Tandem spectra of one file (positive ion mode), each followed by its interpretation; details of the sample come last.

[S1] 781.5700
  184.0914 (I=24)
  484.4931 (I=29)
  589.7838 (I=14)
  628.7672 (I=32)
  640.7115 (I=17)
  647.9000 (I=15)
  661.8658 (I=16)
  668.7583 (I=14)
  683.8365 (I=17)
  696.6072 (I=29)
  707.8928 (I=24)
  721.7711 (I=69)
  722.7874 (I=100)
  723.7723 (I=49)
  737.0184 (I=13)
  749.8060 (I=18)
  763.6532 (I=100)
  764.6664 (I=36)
Best ion formula, uncertain: C40H82N2O10P+. Some main peaks are unassigned, so the spectrum may be mixed. RT 36.5 min.

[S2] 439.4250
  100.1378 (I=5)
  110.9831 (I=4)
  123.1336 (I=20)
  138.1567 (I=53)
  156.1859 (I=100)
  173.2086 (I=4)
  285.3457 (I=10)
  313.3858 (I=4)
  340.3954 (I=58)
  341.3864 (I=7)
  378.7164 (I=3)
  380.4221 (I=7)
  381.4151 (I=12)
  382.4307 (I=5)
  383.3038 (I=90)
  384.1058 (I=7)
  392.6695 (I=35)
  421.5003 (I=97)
Ion formula C27H55N2O2+; adduct and structure open. This scan alone may not settle the call. Some main peaks are unassigned, so the spectrum may be mixed. RT 36.7 min.

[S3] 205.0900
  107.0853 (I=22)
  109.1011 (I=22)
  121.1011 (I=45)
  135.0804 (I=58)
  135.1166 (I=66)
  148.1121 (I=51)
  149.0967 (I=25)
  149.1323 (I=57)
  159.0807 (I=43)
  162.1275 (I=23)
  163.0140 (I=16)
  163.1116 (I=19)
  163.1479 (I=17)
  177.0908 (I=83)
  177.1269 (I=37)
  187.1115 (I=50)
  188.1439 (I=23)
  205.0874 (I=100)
Fragments with one fitting formula: 109.1011 C8H13+. RT 36.9 min.

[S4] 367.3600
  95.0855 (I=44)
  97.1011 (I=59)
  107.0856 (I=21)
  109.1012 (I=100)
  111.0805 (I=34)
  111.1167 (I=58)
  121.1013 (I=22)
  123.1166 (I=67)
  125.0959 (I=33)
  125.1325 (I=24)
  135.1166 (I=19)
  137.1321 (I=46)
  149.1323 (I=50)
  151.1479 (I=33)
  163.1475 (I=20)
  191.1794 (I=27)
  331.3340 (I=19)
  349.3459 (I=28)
Fragments with one fitting formula: 163.1475 C12H19+, 151.1479 C11H19+, 149.1323 C11H17+, 137.1321 C10H17+, 135.1166 C10H15+, 125.1325 C9H17+, 123.1166 C9H15+, 121.1013 C9H13+, 111.1167 C8H15+, 109.1012 C8H13+, 107.0856 C8H11+, 97.1011 C7H13+, 95.0855 C7H11+. RT 37.4 min.

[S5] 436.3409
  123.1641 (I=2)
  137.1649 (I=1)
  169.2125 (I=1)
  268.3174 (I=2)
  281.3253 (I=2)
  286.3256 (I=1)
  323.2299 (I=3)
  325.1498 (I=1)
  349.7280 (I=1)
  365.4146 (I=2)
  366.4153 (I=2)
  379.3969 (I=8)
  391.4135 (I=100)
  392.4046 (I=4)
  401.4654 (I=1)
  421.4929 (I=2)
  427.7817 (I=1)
Best ion formula, uncertain: C26H46NO4+. This scan alone may not settle the call. RT 37.5 min.

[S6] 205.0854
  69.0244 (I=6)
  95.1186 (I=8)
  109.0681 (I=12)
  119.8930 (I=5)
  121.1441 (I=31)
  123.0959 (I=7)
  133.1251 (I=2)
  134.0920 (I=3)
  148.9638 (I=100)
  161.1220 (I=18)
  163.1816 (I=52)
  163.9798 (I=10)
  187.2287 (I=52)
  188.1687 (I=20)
Best ion formula, uncertain: C12H13O3+. This scan alone may not settle the call. Some main peaks are unassigned, so the spectrum may be mixed. RT 37.9 min.

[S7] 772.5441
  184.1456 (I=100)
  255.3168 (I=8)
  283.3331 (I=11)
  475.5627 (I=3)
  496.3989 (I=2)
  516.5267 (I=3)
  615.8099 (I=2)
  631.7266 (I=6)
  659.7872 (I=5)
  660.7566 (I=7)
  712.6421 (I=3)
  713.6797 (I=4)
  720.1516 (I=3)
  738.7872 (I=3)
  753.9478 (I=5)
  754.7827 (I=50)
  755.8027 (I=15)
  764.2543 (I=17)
Best ion formula, uncertain: C42H79NO9P+. This scan alone may not settle the call. Confidence 0.73. RT 38.2 min.

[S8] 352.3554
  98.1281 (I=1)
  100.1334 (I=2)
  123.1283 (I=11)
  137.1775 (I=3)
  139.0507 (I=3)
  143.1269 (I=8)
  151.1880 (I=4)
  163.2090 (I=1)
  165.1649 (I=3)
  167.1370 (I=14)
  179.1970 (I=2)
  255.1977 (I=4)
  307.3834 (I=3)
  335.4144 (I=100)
Best ion formula, uncertain: C23H46NO+. This scan alone may not settle the call. Some main peaks are unassigned, so the spectrum may be mixed. RT 38.2 min.

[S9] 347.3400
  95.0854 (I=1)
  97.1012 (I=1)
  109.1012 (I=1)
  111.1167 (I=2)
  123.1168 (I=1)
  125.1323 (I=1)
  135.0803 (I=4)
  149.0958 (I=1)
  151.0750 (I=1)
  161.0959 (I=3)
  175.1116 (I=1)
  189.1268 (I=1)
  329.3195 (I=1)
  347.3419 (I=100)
Fragments with one fitting formula: 125.1323 C9H17+, 123.1168 C9H15+, 111.1167 C8H15+, 109.1012 C8H13+, 97.1012 C7H13+, 95.0854 C7H11+. RT 38.2 min.

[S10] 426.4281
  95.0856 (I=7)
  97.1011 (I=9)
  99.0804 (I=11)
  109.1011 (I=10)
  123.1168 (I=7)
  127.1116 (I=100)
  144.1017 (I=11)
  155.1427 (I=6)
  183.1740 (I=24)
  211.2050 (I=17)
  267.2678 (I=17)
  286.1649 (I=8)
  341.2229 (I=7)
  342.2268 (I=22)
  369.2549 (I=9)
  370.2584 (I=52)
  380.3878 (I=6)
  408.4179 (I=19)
Precursor loses H2O to 408.4179. Fragments with one fitting formula: 123.1168 C9H15+, 109.1011 C8H13+, 97.1011 C7H13+, 95.0856 C7H11+. RT 38.3 min.

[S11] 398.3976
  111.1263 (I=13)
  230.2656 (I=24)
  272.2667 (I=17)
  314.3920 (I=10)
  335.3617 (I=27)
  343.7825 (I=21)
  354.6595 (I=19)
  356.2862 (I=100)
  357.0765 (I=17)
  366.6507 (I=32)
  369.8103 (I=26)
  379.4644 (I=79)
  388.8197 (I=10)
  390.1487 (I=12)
Ion formula C25H52NO2+; adduct and structure open. This scan alone may not settle the call. Some main peaks are unassigned, so the spectrum may be mixed. RT 38.4 min.

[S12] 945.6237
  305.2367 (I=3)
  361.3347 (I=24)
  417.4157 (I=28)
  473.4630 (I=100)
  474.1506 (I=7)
Best ion formula, uncertain: C58H91O6P2+. Another ion of the same compound would help confirm this. Some main peaks are unassigned, so the spectrum may be mixed. RT 38.7 min.

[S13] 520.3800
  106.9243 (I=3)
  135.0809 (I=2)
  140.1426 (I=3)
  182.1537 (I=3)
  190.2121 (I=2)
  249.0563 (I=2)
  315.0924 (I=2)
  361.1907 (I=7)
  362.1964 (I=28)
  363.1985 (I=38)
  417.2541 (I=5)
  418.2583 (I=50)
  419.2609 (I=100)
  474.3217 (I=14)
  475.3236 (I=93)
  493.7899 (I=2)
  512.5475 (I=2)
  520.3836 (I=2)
Tentative formulas, best first: C27H54NO8+ (score 0.09, explains 58%). Precursor loses C2H7N to 475.3236. RT 38.8 min.

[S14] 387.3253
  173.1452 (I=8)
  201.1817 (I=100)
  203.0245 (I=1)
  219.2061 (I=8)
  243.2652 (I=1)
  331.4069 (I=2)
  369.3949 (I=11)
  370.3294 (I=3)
Best ion formula, uncertain: C24H44NaO2+. Another ion of the same compound would help confirm this. RT 39.0 min.

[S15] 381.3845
  268.2997 (I=2)
  309.3260 (I=100) <C20H41N2+ (C4H8O lost)>
  332.3310 (I=4) <C23H42N+ (CH7NO lost)>
  349.3576 (I=77) <C23H45N2+ (CH4O lost)>
  352.3573 (I=7) <C23H46NO+ (CH3N lost)>
  381.3840 (I=14) <precursor>
Best ion formula, uncertain: C24H49N2O+. This scan alone may not settle the call. Confidence 0.57. RT 39.0 min.

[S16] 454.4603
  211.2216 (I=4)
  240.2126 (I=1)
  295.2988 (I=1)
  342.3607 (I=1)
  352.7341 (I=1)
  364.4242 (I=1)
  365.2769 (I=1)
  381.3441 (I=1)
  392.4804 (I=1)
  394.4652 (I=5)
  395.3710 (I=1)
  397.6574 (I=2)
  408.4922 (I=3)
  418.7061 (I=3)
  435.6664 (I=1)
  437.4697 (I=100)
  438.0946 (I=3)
Best ion formula, uncertain: C29H60NO2+. This scan alone may not settle the call. Some main peaks are unassigned, so the spectrum may be mixed. RT 40.5 min.

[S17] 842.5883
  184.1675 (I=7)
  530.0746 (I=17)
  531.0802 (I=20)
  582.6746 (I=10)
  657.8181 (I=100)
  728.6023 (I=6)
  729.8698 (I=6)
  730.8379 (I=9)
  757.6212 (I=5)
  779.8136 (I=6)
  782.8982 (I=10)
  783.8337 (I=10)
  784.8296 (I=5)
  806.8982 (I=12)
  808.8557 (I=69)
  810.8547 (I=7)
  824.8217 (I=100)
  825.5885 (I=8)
Best ion formula, uncertain: C46H85NO10P+. This scan alone may not settle the call. Some main peaks are unassigned, so the spectrum may be mixed. RT 40.6 min.

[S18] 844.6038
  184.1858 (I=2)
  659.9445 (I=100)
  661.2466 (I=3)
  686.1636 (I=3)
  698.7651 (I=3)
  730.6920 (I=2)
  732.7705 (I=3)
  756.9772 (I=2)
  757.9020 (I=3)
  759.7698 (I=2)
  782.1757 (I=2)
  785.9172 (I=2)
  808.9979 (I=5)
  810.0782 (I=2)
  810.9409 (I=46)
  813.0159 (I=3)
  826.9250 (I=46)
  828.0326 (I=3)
Best ion formula, uncertain: C46H87NO10P+. This scan alone may not settle the call. Some main peaks are unassigned, so the spectrum may be mixed. RT 40.8 min.

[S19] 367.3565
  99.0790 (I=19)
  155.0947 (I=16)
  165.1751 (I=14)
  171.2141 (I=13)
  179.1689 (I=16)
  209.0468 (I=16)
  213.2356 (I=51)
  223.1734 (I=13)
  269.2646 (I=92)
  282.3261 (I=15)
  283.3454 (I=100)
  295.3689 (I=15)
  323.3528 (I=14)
Ion formula C24H47O2+; adduct and structure open. This scan alone may not settle the call. Some main peaks are unassigned, so the spectrum may be mixed. RT 41.2 min.

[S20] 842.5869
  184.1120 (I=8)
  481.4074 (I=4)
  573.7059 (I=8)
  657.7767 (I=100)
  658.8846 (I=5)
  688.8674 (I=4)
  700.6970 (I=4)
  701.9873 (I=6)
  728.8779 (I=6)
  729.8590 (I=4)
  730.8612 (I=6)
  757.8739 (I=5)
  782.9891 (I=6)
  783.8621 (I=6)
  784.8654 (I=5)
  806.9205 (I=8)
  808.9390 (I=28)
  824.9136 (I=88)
Best ion formula, uncertain: C46H85NO10P+. This scan alone may not settle the call. Some main peaks are unassigned, so the spectrum may be mixed. RT 41.9 min.

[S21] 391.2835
  95.0856 (I=15) <C7H11+>
  97.0647 (I=4) <C6H9O+>
  97.1011 (I=10) <C7H13+>
  107.0855 (I=6) <C8H11+>
  109.1012 (I=17) <C8H13+>
  111.1168 (I=7) <C8H15+>
  121.1009 (I=8) <C9H13+>
  123.1168 (I=16) <C9H15+>
  137.1324 (I=6) <C10H17+>
  138.0914 (I=7)
  149.0232 (I=100) <C8H5O3+>
  202.1309 (I=7)
  203.1340 (I=6)
  278.0938 (I=9)
  279.0970 (I=5)
  292.2995 (I=7)
  334.1563 (I=7)
  335.1594 (I=11)
Likely formula C24H38O4 ([M+H]+, ion C24H39O4+). Class: Benzene and substituted derivatives. Confidence 0.76. RT 42.4 min.

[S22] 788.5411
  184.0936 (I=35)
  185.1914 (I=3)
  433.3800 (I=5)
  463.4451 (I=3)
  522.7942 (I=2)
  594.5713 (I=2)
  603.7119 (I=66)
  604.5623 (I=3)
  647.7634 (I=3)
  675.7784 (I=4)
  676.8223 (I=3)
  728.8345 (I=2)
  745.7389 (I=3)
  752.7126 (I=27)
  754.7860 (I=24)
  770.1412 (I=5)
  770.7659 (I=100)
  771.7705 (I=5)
Best ion formula, uncertain: C42H79NO10P+. Some main peaks are unassigned, so the spectrum may be mixed. RT 42.5 min.

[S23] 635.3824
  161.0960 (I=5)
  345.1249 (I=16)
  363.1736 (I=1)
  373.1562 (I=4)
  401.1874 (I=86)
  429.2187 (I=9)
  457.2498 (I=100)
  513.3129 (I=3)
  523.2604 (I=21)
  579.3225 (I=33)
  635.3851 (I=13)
Tentative formulas, best first: C39H56O5P+ (score 0.13, explains 100%). Precursor loses C4H8 to 579.3225. RT 42.7 min.

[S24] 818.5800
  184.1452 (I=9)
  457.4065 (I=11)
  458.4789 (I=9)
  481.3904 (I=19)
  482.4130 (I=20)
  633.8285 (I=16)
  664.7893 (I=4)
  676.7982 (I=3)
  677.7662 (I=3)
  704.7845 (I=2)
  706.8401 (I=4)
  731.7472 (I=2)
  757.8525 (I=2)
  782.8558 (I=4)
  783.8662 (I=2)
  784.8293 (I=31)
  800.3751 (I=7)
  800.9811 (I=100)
Best ion formula, uncertain: C44H83NO10P+. What was isolated is the M+2 isotope of that ion. RT 42.8 min.

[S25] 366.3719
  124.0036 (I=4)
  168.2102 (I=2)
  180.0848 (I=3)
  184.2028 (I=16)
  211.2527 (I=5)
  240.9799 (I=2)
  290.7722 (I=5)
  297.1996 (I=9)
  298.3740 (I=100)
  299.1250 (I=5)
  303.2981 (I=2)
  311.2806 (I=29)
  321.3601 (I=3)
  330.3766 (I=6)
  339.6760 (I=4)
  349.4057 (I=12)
Best ion formula, uncertain: C24H48NO+. This scan alone may not settle the call. Some main peaks are unassigned, so the spectrum may be mixed. RT 42.9 min.

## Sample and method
Sample origin: Homo sapiens
Instrument: LTQ Orbitrap Velos
Preparation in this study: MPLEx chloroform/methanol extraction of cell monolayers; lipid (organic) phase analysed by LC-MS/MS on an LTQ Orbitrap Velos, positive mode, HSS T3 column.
Treatment: mock infection
Material: primary human airway epithelial cells
Time: 12 h
Method: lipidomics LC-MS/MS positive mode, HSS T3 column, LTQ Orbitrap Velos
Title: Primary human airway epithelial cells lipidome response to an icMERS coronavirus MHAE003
